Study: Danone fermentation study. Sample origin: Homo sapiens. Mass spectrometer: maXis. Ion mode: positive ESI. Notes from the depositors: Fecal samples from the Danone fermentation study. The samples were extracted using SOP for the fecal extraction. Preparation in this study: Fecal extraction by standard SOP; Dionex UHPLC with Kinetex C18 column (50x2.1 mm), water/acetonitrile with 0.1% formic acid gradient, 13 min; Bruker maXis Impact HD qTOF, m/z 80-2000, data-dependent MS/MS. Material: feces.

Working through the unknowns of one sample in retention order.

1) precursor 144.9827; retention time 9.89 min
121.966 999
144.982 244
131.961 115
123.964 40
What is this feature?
Reads as inorganic or metal-containing ion. Estimated probability 0.80.

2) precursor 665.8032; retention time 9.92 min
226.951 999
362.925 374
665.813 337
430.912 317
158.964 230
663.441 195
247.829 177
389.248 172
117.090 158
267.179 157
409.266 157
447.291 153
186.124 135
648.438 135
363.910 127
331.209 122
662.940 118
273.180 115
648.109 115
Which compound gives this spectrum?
Reads as inorganic or metal-containing ion. Estimated probability 0.80.

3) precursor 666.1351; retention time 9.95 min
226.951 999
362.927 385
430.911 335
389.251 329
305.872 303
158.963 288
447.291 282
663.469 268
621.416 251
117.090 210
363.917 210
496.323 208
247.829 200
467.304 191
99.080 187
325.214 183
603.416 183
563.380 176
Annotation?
Tentative composition C21H30N7O14P2+. This scan alone may not settle the call.

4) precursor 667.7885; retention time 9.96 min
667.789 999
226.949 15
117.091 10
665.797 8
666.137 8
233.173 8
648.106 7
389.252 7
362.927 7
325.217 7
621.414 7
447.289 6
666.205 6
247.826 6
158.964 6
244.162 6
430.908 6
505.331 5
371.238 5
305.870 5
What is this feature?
Reads as inorganic or metal-containing ion. This scan alone may not settle the call. Estimated probability 0.78.

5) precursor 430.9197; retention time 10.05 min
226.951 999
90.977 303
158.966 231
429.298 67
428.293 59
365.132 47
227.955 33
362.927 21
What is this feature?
Reads as inorganic or metal-containing ion. Estimated probability 0.80.

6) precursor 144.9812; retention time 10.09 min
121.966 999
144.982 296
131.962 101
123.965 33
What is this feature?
Reads as inorganic or metal-containing ion. Estimated probability 0.80.

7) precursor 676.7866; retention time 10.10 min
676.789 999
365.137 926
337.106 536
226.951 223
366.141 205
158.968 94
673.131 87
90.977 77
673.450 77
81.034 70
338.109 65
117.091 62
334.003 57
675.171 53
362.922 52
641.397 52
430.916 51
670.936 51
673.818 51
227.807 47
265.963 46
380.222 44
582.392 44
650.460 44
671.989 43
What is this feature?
By mass alone: 117.091 C6H13O2+, 81.034 C5H5O+. No confident formula. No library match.

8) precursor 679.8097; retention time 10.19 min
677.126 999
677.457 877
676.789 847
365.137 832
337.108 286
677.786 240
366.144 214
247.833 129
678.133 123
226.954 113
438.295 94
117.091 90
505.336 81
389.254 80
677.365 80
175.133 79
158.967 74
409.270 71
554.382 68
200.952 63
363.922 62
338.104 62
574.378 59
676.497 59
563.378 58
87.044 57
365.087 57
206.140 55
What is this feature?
By mass alone: 117.091 C6H13O2+, 87.044 C4H7O2+. No confident formula. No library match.

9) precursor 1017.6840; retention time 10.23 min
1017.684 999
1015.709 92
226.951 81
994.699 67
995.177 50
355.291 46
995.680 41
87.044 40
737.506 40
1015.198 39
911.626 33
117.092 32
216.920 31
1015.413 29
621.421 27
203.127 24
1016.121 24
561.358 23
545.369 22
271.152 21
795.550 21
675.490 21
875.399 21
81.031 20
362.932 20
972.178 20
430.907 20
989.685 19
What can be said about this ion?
Mass differences fit CO to 989.685. By mass alone: 117.092 C6H13O2+, 87.044 C4H7O2+. No confident formula. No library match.

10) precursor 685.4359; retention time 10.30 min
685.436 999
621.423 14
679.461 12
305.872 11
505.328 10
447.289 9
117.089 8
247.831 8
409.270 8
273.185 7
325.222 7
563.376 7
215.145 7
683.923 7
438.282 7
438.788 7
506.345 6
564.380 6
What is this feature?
Tentative composition C42H63NaO4P+. Another ion of the same compound would help confirm this.

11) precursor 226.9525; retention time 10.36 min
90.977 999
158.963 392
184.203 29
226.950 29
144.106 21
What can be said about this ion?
Reads as salt cluster ion (C3HO4F3Na3+). Estimated probability 0.97.

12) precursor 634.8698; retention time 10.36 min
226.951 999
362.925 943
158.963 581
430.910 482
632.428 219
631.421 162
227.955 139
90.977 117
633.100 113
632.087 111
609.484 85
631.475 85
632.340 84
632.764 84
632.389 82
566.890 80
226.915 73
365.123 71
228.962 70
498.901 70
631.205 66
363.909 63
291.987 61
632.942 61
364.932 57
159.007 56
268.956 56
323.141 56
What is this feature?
Reads as inorganic or metal-containing ion. Estimated probability 0.80.

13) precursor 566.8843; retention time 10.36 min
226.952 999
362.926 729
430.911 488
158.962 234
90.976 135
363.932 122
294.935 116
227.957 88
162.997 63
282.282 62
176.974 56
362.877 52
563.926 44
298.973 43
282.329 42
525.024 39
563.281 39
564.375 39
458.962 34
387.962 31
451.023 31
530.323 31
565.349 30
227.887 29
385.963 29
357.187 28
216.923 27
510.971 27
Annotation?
Reads as inorganic or metal-containing ion. Estimated probability 0.80.

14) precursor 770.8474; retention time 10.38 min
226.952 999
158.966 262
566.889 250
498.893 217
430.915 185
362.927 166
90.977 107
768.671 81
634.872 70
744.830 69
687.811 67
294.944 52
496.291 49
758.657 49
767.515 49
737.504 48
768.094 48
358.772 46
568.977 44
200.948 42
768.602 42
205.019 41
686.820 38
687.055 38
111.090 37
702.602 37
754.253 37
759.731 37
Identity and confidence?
Reads as salt cluster ion (C11H7O18F6Na10+). This scan alone may not settle the call. Estimated probability 0.75.

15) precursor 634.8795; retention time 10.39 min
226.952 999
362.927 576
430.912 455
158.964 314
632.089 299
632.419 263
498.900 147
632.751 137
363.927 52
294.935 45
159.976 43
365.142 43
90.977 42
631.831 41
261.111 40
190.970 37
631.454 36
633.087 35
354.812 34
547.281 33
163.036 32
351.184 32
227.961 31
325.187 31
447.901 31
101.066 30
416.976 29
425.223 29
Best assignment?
Reads as inorganic or metal-containing ion. Estimated probability 0.80.

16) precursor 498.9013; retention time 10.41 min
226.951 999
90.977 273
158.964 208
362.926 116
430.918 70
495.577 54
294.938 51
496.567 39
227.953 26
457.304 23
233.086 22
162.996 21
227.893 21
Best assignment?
Reads as inorganic or metal-containing ion. Estimated probability 0.80.

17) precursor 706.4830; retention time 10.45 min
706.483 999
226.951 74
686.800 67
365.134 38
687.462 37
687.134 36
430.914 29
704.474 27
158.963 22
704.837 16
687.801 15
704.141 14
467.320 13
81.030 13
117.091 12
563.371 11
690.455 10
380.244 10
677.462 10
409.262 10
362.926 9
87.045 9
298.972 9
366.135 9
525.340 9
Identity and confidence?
By mass alone: 117.091 C6H13O2+, 87.045 C4H7O2+. No confident formula. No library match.

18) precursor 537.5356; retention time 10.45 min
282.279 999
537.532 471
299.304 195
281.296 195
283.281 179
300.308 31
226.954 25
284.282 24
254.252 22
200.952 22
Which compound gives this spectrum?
Tentatively N-[2-(hexadecanoylamino)ethyl]hexadecanamide, CCCCCCCCCCCCCCCC(=O)NCCNC(=O)CCCCCCCCCCCCCCC or a related isomer (C34H68N2O2, [M+H]+). This scan alone may not settle the call. Estimated probability 0.70.
Ranked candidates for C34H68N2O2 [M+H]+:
  N-[2-(hexadecanoylamino)ethyl]hexadecanamide, CCCCCCCCCCCCCCCC(=O)NCCNC(=O)CCCCCCCCCCCCCCC: 70%
  not listed: 30%
Peak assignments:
  m/z 282.279 C18H36NO+
  m/z 299.304 C18H39N2O+
  m/z 537.532 C34H69N2O2+ (precursor)

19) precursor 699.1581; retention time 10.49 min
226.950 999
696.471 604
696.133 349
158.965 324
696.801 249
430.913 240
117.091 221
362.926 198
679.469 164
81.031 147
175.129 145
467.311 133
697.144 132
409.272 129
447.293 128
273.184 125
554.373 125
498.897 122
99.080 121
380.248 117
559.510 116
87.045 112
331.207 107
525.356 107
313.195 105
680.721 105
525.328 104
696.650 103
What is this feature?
By mass alone: 117.091 C6H13O2+, 99.080 C6H11O+. No confident formula. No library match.
